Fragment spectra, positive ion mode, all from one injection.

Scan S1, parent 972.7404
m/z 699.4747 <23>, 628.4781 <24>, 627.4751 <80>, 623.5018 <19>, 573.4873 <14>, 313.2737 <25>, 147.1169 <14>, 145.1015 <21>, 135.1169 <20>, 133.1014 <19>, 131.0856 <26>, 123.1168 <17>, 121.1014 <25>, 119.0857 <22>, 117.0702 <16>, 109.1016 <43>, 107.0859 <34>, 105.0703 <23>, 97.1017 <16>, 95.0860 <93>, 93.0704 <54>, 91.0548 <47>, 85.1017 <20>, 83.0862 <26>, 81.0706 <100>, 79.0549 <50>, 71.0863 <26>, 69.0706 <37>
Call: Ion formula probably C56H103NNaO10+. Another ion of the same compound would help confirm this. Elutes at 696 s.
Fragment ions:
- 69.0706 = C5H9+
- 71.0863 = C5H11+
- 79.0549 = C6H7+
- 81.0706 = C6H9+
- 83.0862 = C6H11+
- 85.1017 = C6H13+
- 91.0548 = C7H7+
- 93.0704 = C7H9+
- 95.0860 = C7H11+
- 97.1017 = C7H13+
- 105.0703 = C8H9+
- 107.0859 = C8H11+
- 109.1016 = C8H13+
- 117.0702 = C9H9+
- 119.0857 = C9H11+
- 121.1014 = C9H13+
- 123.1168 = C9H15+
- 131.0856 = C10H11+
- 133.1014 = C10H13+
- 135.1169 = C10H15+
- 145.1015 = C11H13+
- 147.1169 = C11H15+
- 313.2737 = C19H37O3+
- 623.5018 = C39H68NaO4+
- 627.4751 = C35H65NO8+•

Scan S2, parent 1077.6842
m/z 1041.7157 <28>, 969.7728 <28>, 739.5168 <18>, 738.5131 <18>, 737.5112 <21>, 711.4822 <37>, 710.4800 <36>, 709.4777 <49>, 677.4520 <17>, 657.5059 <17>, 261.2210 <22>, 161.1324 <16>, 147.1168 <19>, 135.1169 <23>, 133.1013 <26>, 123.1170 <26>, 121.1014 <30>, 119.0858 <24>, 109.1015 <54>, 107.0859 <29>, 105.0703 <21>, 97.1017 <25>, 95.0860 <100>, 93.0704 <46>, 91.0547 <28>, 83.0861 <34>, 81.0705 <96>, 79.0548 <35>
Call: Neutral losses: HCl to 1041.7157. Fragments with one fitting formula: 161.1324 C12H17+, 147.1168 C11H15+, 135.1169 C10H15+, 133.1013 C10H13+, 123.1170 C9H15+, 121.1014 C9H13+, 119.0858 C9H11+, 109.1015 C8H13+, 107.0859 C8H11+, 105.0703 C8H9+, 97.1017 C7H13+, 95.0860 C7H11+, 93.0704 C7H9+, 91.0547 C7H7+, 83.0861 C6H11+, 81.0705 C6H9+, 79.0548 C6H7+. Often a marker: 91.0547 (benzyl or tropylium); isomers are possible. Elutes at 696 s.

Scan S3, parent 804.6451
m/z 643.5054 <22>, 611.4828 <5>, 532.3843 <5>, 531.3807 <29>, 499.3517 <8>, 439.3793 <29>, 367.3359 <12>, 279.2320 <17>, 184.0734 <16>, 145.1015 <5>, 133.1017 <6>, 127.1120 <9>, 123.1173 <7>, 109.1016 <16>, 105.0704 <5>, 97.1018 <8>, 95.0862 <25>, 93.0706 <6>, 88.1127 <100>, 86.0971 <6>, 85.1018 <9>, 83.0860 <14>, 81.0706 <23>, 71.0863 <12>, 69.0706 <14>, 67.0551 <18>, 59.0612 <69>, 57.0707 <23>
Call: Fragments with one fitting formula: 145.1015 C11H13+, 133.1017 C10H13+, 123.1173 C9H15+, 109.1016 C8H13+, 105.0704 C8H9+, 97.1018 C7H13+, 95.0862 C7H11+, 93.0706 C7H9+, 88.1127 C5H14N+, 86.0971 C5H12N+, 85.1018 C6H13+, 83.0860 C6H11+, 81.0706 C6H9+, 71.0863 C5H11+, 69.0706 C5H9+, 67.0551 C5H7+, 59.0612 C2H7N2+, 57.0707 C4H9+. Elutes at 697 s.

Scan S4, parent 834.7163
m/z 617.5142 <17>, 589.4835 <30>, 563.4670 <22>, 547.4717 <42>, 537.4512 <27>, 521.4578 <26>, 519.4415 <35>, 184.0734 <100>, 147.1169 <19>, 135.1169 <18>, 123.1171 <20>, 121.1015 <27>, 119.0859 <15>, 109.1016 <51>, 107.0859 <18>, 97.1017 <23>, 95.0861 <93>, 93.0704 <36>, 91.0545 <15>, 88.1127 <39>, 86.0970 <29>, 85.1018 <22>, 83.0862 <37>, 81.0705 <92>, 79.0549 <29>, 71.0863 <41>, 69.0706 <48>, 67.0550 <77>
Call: Fragments with one fitting formula: 147.1169 C11H15+, 135.1169 C10H15+, 123.1171 C9H15+, 121.1015 C9H13+, 119.0859 C9H11+, 109.1016 C8H13+, 107.0859 C8H11+, 97.1017 C7H13+, 95.0861 C7H11+, 93.0704 C7H9+, 91.0545 C7H7+, 88.1127 C5H14N+, 86.0970 C5H12N+, 85.1018 C6H13+, 83.0862 C6H11+, 81.0705 C6H9+, 79.0549 C6H7+, 71.0863 C5H11+, 69.0706 C5H9+, 67.0550 C5H7+. Often a marker: 91.0545 (benzyl or tropylium); isomers are possible. Elutes at 697 s.

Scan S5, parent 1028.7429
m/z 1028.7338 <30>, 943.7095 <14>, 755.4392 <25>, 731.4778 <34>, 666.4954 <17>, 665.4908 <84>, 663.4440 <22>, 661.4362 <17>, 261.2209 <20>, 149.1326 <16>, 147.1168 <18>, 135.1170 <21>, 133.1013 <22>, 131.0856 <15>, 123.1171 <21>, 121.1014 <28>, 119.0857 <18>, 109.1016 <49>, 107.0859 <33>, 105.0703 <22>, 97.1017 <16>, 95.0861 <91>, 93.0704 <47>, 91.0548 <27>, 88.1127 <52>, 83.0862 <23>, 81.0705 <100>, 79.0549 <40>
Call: Fragments with one fitting formula: 149.1326 C11H17+, 147.1168 C11H15+, 135.1170 C10H15+, 133.1013 C10H13+, 131.0856 C10H11+, 123.1171 C9H15+, 121.1014 C9H13+, 119.0857 C9H11+, 109.1016 C8H13+, 107.0859 C8H11+, 105.0703 C8H9+, 97.1017 C7H13+, 95.0861 C7H11+, 93.0704 C7H9+, 91.0548 C7H7+, 88.1127 C5H14N+, 83.0862 C6H11+, 81.0705 C6H9+, 79.0549 C6H7+. Often a marker: 91.0548 (benzyl or tropylium); isomers are possible. Elutes at 698 s.

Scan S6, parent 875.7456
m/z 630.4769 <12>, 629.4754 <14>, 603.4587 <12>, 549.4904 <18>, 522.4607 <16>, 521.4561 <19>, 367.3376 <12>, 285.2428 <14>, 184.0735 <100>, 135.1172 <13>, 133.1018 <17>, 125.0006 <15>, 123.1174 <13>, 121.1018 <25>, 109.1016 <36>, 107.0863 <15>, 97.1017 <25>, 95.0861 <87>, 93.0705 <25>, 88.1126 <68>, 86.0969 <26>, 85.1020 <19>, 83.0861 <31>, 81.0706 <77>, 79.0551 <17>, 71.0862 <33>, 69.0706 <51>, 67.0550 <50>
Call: Fragments with one fitting formula: 135.1172 C10H15+, 133.1018 C10H13+, 123.1174 C9H15+, 121.1018 C9H13+, 109.1016 C8H13+, 107.0863 C8H11+, 97.1017 C7H13+, 95.0861 C7H11+, 93.0705 C7H9+, 88.1126 C5H14N+, 86.0969 C5H12N+, 85.1020 C6H13+, 83.0861 C6H11+, 81.0706 C6H9+, 79.0551 C6H7+, 71.0862 C5H11+, 69.0706 C5H9+, 67.0550 C5H7+. Elutes at 699 s.

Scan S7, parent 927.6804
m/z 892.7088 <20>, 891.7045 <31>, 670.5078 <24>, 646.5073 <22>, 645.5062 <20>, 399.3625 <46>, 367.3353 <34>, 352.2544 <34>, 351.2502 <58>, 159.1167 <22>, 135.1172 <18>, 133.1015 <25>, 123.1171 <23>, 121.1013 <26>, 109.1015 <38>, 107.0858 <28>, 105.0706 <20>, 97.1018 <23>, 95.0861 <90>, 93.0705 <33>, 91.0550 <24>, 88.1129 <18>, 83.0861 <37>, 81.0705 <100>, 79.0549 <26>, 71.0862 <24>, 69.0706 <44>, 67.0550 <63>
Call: Neutral losses: HCl to 891.7045. Fragments with one fitting formula: 159.1167 C12H15+, 135.1172 C10H15+, 133.1015 C10H13+, 123.1171 C9H15+, 121.1013 C9H13+, 109.1015 C8H13+, 107.0858 C8H11+, 105.0706 C8H9+, 97.1018 C7H13+, 95.0861 C7H11+, 93.0705 C7H9+, 91.0550 C7H7+, 88.1129 C5H14N+, 83.0861 C6H11+, 81.0705 C6H9+, 79.0549 C6H7+, 71.0862 C5H11+, 69.0706 C5H9+, 67.0550 C5H7+. Often a marker: 91.0550 (benzyl or tropylium); isomers are possible. Elutes at 699 s.

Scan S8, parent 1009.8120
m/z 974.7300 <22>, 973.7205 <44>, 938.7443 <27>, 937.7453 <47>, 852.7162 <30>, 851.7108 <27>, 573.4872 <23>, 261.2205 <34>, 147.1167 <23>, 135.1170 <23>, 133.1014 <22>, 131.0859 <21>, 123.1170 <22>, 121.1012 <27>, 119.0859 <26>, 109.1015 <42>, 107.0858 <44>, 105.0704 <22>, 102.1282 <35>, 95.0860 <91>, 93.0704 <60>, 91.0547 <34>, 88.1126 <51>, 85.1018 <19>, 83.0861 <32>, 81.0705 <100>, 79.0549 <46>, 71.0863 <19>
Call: Fragments with one fitting formula: 147.1167 C11H15+, 135.1170 C10H15+, 133.1014 C10H13+, 131.0859 C10H11+, 123.1170 C9H15+, 121.1012 C9H13+, 119.0859 C9H11+, 109.1015 C8H13+, 107.0858 C8H11+, 105.0704 C8H9+, 102.1282 C6H16N+, 95.0860 C7H11+, 93.0704 C7H9+, 91.0547 C7H7+, 88.1126 C5H14N+, 85.1018 C6H13+, 83.0861 C6H11+, 81.0705 C6H9+, 79.0549 C6H7+, 71.0863 C5H11+. Often a marker: 91.0547 (benzyl or tropylium); isomers are possible. Elutes at 699 s.

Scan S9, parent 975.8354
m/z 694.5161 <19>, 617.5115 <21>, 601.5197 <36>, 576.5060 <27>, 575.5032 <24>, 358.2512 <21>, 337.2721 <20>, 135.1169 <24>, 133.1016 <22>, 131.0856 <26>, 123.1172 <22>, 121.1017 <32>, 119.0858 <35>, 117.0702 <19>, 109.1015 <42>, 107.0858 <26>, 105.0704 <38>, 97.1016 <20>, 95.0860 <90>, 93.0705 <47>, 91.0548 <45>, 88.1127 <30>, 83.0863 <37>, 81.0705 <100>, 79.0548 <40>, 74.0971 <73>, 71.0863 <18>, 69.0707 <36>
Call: Fragments with one fitting formula: 135.1169 C10H15+, 133.1016 C10H13+, 131.0856 C10H11+, 123.1172 C9H15+, 121.1017 C9H13+, 119.0858 C9H11+, 117.0702 C9H9+, 109.1015 C8H13+, 107.0858 C8H11+, 105.0704 C8H9+, 97.1016 C7H13+, 95.0860 C7H11+, 93.0705 C7H9+, 91.0548 C7H7+, 88.1127 C5H14N+, 83.0863 C6H11+, 81.0705 C6H9+, 79.0548 C6H7+, 74.0971 C4H12N+, 71.0863 C5H11+, 69.0707 C5H9+. Often a marker: 91.0548 (benzyl or tropylium); isomers are possible. Elutes at 701 s.

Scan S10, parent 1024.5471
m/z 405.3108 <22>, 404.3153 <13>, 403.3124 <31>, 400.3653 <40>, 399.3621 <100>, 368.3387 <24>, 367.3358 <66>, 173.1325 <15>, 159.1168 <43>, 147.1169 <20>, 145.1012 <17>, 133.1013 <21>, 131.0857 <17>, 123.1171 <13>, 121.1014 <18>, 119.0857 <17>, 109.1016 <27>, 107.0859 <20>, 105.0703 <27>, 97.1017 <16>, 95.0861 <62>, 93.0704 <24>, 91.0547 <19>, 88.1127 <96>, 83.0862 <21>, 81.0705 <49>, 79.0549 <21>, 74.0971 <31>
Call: Fragments with one fitting formula: 173.1325 C13H17+, 159.1168 C12H15+, 147.1169 C11H15+, 145.1012 C11H13+, 133.1013 C10H13+, 131.0857 C10H11+, 123.1171 C9H15+, 121.1014 C9H13+, 119.0857 C9H11+, 109.1016 C8H13+, 107.0859 C8H11+, 105.0703 C8H9+, 97.1017 C7H13+, 95.0861 C7H11+, 93.0704 C7H9+, 91.0547 C7H7+, 88.1127 C5H14N+, 83.0862 C6H11+, 81.0705 C6H9+, 79.0549 C6H7+, 74.0971 C4H12N+. Often a marker: 91.0547 (benzyl or tropylium); isomers are possible. Elutes at 702 s.

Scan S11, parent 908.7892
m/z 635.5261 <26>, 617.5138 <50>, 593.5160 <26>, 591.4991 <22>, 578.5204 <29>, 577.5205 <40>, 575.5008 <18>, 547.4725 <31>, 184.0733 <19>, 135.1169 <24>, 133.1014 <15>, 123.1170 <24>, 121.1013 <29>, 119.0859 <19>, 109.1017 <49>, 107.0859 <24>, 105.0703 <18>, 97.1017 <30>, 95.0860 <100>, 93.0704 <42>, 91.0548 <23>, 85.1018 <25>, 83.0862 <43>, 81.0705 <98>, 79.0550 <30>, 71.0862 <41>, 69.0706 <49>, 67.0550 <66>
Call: Ion formula probably C55H106NO8+. Elutes at 703 s.
Fragment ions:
- 67.0550 = C5H7+
- 69.0706 = C5H9+
- 71.0862 = C5H11+
- 79.0550 = C6H7+
- 81.0705 = C6H9+
- 83.0862 = C6H11+
- 85.1018 = C6H13+
- 91.0548 = C7H7+
- 93.0704 = C7H9+
- 95.0860 = C7H11+
- 97.1017 = C7H13+
- 105.0703 = C8H9+
- 107.0859 = C8H11+
- 109.1017 = C8H13+
- 119.0859 = C9H11+
- 121.1013 = C9H13+
- 123.1170 = C9H15+
- 133.1014 = C10H13+
- 135.1169 = C10H15+
- 547.4725 = C35H63O4+
- 577.5205 = C37H69O4+
- 591.4991 = C37H67O5+
- 593.5160 = C37H69O5+
- 635.5261 = C39H71O6+

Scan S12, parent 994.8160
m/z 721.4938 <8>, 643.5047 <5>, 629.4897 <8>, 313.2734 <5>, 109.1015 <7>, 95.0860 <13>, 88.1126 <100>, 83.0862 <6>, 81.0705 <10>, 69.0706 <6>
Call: Fragments with one fitting formula: 109.1015 C8H13+, 95.0860 C7H11+, 88.1126 C5H14N+, 83.0862 C6H11+, 81.0705 C6H9+, 69.0706 C5H9+. Elutes at 706 s.

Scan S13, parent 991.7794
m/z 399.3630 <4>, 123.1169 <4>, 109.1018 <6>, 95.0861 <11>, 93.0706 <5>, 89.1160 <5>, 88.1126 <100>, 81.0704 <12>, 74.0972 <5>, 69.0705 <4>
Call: Fragments with one fitting formula: 109.1018 C8H13+, 95.0861 C7H11+, 88.1126 C5H14N+, 81.0704 C6H9+. Elutes at 707 s.

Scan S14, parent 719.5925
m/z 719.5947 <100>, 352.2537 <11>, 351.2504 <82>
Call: C46H80NaO4+; most likely C46H80O4 as [M+Na]+. No structure assigned. Elutes at 709 s.
Fragment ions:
- 351.2504 = C19H36NaO4+
- 719.5947 = C46H80NaO4+ (precursor)

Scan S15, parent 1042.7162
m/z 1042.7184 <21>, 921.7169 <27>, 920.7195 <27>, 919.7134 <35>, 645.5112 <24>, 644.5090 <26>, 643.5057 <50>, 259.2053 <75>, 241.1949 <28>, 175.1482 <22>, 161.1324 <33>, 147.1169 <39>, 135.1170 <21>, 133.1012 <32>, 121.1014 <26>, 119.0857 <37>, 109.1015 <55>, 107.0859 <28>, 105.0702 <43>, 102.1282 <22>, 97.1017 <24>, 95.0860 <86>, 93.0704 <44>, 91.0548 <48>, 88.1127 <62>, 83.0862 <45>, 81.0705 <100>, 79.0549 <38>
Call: Fragments with one fitting formula: 161.1324 C12H17+, 147.1169 C11H15+, 135.1170 C10H15+, 133.1012 C10H13+, 121.1014 C9H13+, 119.0857 C9H11+, 109.1015 C8H13+, 107.0859 C8H11+, 105.0702 C8H9+, 102.1282 C6H16N+, 97.1017 C7H13+, 95.0860 C7H11+, 93.0704 C7H9+, 91.0548 C7H7+, 88.1127 C5H14N+, 83.0862 C6H11+, 81.0705 C6H9+, 79.0549 C6H7+. Often a marker: 91.0548 (benzyl or tropylium); isomers are possible. Elutes at 710 s.

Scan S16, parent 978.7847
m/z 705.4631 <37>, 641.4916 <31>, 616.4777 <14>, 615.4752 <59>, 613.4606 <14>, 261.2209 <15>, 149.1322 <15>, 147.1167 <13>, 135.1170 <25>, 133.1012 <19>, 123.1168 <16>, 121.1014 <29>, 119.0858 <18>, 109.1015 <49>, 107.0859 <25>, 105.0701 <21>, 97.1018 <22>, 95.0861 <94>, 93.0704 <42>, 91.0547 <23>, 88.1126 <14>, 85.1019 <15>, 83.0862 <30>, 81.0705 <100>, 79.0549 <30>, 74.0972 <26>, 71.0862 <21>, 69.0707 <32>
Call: Fragments with one fitting formula: 149.1322 C11H17+, 147.1167 C11H15+, 135.1170 C10H15+, 133.1012 C10H13+, 123.1168 C9H15+, 121.1014 C9H13+, 119.0858 C9H11+, 109.1015 C8H13+, 107.0859 C8H11+, 105.0701 C8H9+, 97.1018 C7H13+, 95.0861 C7H11+, 93.0704 C7H9+, 91.0547 C7H7+, 88.1126 C5H14N+, 85.1019 C6H13+, 83.0862 C6H11+, 81.0705 C6H9+, 79.0549 C6H7+, 74.0972 C4H12N+, 71.0862 C5H11+, 69.0707 C5H9+. Often a marker: 91.0547 (benzyl or tropylium); isomers are possible. Elutes at 711 s.

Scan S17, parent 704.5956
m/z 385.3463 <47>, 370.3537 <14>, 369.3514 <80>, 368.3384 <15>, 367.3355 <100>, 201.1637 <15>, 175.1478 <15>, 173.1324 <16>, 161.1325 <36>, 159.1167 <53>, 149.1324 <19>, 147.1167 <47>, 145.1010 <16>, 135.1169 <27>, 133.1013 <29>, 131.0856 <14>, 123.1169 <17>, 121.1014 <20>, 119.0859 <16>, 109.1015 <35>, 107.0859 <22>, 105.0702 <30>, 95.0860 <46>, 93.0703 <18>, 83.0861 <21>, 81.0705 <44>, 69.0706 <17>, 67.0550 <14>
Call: Ion formula probably C45H79NNaO3+. Another ion of the same compound would help confirm this. Elutes at 711 s.
Fragment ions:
- 67.0550 = C5H7+
- 69.0706 = C5H9+
- 81.0705 = C6H9+
- 83.0861 = C6H11+
- 93.0703 = C7H9+
- 95.0860 = C7H11+
- 105.0702 = C8H9+
- 107.0859 = C8H11+
- 109.1015 = C8H13+
- 119.0859 = C9H11+
- 121.1014 = C9H13+
- 123.1169 = C9H15+
- 131.0856 = C10H11+
- 133.1013 = C10H13+
- 135.1169 = C10H15+
- 145.1010 = C11H13+
- 147.1167 = C11H15+
- 149.1324 = C11H17+
- 159.1167 = C12H15+
- 161.1325 = C12H17+
- 173.1324 = C13H17+
- 175.1478 = C13H19+
- 201.1637 = C15H21+

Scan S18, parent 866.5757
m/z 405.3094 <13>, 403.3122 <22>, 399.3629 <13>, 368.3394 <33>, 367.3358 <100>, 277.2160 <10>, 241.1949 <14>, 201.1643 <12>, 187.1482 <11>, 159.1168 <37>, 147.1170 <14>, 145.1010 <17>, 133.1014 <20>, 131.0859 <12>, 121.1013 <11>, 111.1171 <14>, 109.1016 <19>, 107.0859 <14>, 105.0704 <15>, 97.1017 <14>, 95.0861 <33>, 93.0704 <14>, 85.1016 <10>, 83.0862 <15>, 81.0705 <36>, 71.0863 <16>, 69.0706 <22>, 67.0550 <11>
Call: Fragments with one fitting formula: 159.1168 C12H15+, 147.1170 C11H15+, 145.1010 C11H13+, 133.1014 C10H13+, 131.0859 C10H11+, 121.1013 C9H13+, 111.1171 C8H15+, 109.1016 C8H13+, 107.0859 C8H11+, 105.0704 C8H9+, 97.1017 C7H13+, 95.0861 C7H11+, 93.0704 C7H9+, 85.1016 C6H13+, 83.0862 C6H11+, 81.0705 C6H9+, 71.0863 C5H11+, 69.0706 C5H9+, 67.0550 C5H7+. Elutes at 712 s.

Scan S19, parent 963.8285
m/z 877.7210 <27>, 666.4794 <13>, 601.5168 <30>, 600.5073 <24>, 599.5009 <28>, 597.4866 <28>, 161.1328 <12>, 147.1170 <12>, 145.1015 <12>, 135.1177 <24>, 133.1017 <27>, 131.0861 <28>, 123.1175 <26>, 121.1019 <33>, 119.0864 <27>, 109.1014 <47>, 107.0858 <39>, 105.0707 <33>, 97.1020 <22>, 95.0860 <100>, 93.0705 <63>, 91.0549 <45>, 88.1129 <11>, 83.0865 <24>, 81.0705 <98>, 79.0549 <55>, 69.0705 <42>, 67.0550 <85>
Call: Ion formula probably C58H111N2O8+. Another ion of the same compound would help confirm this. Elutes at 713 s.
Fragment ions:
- 67.0550 = C5H7+
- 69.0705 = C5H9+
- 79.0549 = C6H7+
- 81.0705 = C6H9+
- 83.0865 = C6H11+
- 88.1129 = C5H14N+
- 91.0549 = C7H7+
- 93.0705 = C7H9+
- 95.0860 = C7H11+
- 97.1020 = C7H13+
- 105.0707 = C8H9+
- 107.0858 = C8H11+
- 109.1014 = C8H13+
- 119.0864 = C9H11+
- 121.1019 = C9H13+
- 123.1175 = C9H15+
- 131.0861 = C10H11+
- 133.1017 = C10H13+
- 135.1177 = C10H15+
- 145.1015 = C11H13+
- 147.1170 = C11H15+
- 161.1328 = C12H17+
- 597.4866 = C34H65N2O6+
- 599.5009 = C34H67N2O6+
- 601.5168 = C34H69N2O6+
- 877.7210 = C52H97N2O8+ loss of C6H14

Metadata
Organism: Homo sapiens
Preparation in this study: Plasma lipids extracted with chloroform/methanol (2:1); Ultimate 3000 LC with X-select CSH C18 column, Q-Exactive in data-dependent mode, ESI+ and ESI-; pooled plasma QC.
Material: plasma
Extract: chloroform/methanol (2:1)
Dataset: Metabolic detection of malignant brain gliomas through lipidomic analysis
Tags: Malignant brain gliomas, Lipidomics
